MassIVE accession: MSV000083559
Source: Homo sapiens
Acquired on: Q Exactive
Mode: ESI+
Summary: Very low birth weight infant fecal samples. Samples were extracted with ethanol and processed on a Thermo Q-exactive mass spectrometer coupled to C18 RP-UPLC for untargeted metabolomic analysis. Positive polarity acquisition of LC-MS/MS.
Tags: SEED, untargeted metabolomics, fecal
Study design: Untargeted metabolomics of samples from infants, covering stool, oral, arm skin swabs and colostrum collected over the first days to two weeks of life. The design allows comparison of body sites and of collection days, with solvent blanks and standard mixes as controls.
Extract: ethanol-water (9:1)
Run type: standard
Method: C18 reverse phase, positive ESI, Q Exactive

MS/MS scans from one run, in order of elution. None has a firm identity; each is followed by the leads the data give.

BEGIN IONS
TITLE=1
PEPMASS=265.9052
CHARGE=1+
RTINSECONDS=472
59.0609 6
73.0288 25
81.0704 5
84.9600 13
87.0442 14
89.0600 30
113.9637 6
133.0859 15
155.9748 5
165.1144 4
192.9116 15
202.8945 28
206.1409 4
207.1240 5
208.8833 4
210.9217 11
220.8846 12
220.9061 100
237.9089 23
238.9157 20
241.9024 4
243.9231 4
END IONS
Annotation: Reads as inorganic or metal-containing ion. A better scan would help confirm this. Confidence 0.68.

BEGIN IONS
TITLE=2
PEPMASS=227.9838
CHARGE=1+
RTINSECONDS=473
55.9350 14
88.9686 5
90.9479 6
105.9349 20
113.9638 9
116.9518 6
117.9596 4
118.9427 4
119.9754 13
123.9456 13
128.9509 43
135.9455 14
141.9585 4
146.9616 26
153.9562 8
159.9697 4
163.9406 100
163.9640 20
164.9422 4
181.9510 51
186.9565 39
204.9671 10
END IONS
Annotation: Reads as inorganic or metal-containing ion. Confidence 0.80.

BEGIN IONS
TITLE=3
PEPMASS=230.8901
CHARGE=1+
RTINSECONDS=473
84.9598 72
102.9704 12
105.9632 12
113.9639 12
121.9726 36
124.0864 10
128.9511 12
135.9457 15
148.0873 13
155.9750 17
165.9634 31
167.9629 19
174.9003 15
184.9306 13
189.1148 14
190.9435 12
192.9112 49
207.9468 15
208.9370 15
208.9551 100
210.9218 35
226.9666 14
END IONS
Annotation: Reads as inorganic or metal-containing ion. Confidence 0.80.
